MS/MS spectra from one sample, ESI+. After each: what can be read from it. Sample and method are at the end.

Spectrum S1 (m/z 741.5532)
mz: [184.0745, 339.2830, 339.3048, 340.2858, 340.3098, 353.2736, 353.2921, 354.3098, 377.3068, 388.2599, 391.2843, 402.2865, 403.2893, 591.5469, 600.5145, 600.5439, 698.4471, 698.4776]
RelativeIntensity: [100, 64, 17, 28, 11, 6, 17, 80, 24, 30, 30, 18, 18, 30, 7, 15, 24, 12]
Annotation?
Candidate ion formulas, none certain: C41H78N2O7P+ 0.08. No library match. RT = 434 s

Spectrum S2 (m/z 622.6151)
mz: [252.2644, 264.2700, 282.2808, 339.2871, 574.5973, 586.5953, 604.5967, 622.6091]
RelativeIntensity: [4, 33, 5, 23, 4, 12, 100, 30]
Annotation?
Ion formula C40H80NO3+; adduct and structure open. RT = 511 s

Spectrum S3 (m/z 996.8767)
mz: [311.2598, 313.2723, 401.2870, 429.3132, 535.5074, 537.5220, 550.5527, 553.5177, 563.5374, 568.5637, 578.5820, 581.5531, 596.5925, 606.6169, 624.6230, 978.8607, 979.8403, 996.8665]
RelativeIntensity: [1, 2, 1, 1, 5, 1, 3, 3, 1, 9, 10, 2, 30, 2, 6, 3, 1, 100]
assignment: [null, "C19H37O3+", "C22H41O6+", null, null, null, "C36H72NO2+", "C35H69O4+", null, "C36H74NO3+", "C38H76NO2+", "C37H73O4+", "C38H78NO3+", "C40H80NO2+", null, null, null, null]
What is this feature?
Tentatively the lipid HexCer 54:1;O3 (C60H117NO9, [M+H]+). RT = 583 s

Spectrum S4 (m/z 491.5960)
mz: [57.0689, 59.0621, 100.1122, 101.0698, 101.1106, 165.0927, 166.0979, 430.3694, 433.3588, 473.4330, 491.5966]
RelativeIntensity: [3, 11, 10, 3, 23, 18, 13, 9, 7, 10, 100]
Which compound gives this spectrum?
Fragments with one fitting formula: 101.0698 C4H9N2O+, 100.1122 C6H14N+, 57.0689 C4H9+. No confident formula. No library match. RT = 327 s

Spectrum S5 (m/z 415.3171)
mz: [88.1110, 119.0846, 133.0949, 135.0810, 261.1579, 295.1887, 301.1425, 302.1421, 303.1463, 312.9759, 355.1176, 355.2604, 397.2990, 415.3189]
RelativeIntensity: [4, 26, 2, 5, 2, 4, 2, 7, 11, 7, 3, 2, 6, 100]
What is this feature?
Fragments with one fitting formula: 135.0810 C9H11O+, 88.1110 C5H14N+. No confident formula. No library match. RT = 218 s

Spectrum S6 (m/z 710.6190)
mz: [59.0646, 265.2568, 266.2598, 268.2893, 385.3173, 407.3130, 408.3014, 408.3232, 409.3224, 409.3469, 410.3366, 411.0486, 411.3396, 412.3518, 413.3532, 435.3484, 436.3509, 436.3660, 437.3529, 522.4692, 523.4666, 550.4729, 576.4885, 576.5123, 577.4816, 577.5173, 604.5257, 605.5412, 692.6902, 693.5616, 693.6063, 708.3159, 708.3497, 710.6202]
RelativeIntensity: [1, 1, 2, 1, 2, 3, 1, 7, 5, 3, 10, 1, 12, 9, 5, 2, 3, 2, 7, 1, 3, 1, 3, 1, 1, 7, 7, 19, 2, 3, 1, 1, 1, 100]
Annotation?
Candidate ion formulas, none certain: C43H85NO4P+ 0.11. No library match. RT = 539 s

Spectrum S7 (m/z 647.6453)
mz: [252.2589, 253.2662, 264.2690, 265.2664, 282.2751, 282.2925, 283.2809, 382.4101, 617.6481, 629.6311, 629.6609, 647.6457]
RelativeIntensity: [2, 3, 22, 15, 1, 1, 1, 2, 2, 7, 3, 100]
assignment: [null, null, "C18H34N+", null, null, null, null, null, null, "C42H81N2O+ (H2O lost)", null, "precursor"]
Which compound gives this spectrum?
Ion formula probably C42H83N2O2+. RT = 518 s

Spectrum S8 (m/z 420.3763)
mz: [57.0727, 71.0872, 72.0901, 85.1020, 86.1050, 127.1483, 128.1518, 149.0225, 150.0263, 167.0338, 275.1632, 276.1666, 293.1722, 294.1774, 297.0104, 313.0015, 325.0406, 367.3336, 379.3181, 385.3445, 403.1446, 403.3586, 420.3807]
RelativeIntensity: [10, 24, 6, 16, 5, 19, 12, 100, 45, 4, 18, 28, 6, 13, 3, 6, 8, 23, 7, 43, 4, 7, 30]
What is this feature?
Fragments with one fitting formula: 127.1483 C9H19+, 85.1020 C6H13+. No confident formula. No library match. RT = 294 s

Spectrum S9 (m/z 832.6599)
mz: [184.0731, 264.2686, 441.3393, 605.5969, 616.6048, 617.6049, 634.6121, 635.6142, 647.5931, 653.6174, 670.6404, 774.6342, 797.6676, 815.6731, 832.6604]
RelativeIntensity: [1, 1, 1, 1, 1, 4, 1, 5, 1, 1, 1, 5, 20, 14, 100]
assignment: [null, "C18H34N+", null, null, "C41H78NO2+", "C45H77+", null, "C45H79O+ (C3H12NNaO7 lost)", null, null, null, null, null, null, "precursor"]
Best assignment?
Tentatively the lipid HexCer 42:2;O2 (C48H91NO8, [M+Na]+). RT = 480 s

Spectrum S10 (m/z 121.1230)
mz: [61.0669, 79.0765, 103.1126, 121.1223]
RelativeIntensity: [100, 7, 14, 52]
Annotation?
Ion formula probably C6H17O2+. Much of the strong signal is not assigned to this ion. RT = 878 s

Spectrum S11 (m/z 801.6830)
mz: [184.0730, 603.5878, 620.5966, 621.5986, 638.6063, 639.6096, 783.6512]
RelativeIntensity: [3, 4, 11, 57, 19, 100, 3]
assignment: [null, "C44H75+ (C2H19N2O6P lost)", "C40H78NO3+ (C6H16NO3P lost)", "C44H77O+ (C2H17N2O5P lost)", null, "C44H79O2+ (C2H15N2O4P lost)", null]
What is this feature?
Tentatively the lipid SM 41:1;O2 (C46H93N2O6P, [M+H]+). RT = 452 s

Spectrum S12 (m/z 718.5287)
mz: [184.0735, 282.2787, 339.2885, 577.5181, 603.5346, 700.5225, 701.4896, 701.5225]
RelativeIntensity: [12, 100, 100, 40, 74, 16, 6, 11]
assignment: ["C5H15NO4P+", "C18H36NO+", "C21H39O3+", "C37H69O4+ (C2H8NO4P lost)", null, "C39H75NO7P+ (H2O lost)", null, null]
Annotation?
Likely formula C39H76NO8P ([M+H]+, ion C39H77NO8P+). Class: Glycerophospholipids. RT = 534 s.
Possible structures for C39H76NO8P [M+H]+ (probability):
  CCCCCCCCC=CCCCCCCCC(=O)OCC(O)COP(=O)(O)OCCNC(=O)CCCCCCCCCCCCCCC 30%
  CCCCCCCCCCCCC=COCC(COP(=O)(O)OCCNC(=O)CCCCCCCCCCCCCCC)OC(=O)CCC 4%
  not listed 66%

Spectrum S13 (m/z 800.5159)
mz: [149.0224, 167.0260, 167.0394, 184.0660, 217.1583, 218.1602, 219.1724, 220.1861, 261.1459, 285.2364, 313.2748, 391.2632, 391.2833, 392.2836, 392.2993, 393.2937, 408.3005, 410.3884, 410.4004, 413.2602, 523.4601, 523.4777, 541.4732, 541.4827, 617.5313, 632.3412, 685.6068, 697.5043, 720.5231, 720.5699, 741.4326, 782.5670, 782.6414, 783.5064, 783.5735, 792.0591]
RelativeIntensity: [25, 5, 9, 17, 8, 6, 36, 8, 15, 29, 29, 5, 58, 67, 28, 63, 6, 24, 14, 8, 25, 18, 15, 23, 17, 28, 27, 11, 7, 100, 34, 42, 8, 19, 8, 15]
assignment: ["C8H5O3+", null, null, null, "C15H21O+", null, null, null, "C11H21N2O5+", null, "C19H37O3+", "C27H35O2+", "C24H39O4+", "C26H36N2O+•", "C20H42NO6+", "C19H41N2O6+", "C26H38N3O+", null, "C26H52NO2+", "C28H33N2O+", "C35H59N2O+", "C36H61NO+•", null, null, null, "C37H48N2O7+•", null, null, null, null, null, null, null, null, null, null]
What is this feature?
Ion formula probably C48H70N3O7+. Another ion of the same compound would help confirm this. RT = 314 s

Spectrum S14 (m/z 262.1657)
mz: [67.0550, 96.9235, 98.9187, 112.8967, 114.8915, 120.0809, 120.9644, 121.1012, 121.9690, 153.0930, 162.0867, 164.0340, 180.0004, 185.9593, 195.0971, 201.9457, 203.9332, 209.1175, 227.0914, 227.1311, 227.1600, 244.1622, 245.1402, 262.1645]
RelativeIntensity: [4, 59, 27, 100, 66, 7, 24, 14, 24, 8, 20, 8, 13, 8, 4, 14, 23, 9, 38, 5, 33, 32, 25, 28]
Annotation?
Ion formula probably C12H24NO5+. The call may need more than this one scan. Much of the strong signal is not assigned to this ion. RT = 24 s

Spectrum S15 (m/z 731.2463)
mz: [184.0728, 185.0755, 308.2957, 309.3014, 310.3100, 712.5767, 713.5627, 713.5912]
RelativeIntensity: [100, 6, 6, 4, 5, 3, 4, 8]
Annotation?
Candidate ion formulas, none certain: C37H40N4O10P+ 0.12. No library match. RT = 378 s

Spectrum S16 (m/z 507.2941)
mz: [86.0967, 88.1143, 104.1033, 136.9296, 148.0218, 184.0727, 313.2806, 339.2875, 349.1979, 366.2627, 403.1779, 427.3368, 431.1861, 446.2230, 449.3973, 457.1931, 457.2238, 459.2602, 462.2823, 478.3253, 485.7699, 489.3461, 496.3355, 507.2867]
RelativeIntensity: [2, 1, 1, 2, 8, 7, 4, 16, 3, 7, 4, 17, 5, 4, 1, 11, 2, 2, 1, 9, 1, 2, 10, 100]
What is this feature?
Mass differences fit SO3 to 427.3368. Fragments with one fitting formula: 86.0967 C5H12N+. No confident formula. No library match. RT = 104 s

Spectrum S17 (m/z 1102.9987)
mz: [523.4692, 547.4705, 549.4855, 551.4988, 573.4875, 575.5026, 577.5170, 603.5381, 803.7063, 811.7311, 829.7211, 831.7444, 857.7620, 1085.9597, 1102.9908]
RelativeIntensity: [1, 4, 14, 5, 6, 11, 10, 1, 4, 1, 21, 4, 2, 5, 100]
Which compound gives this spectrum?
Ion formula probably C69H132NO8+. RT = 669 s

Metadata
Source: Mus musculus
Sample metadata: time: 16 weeks of age; material: sciatic nerve; strain: C57BL/6; treatment: control diet
Data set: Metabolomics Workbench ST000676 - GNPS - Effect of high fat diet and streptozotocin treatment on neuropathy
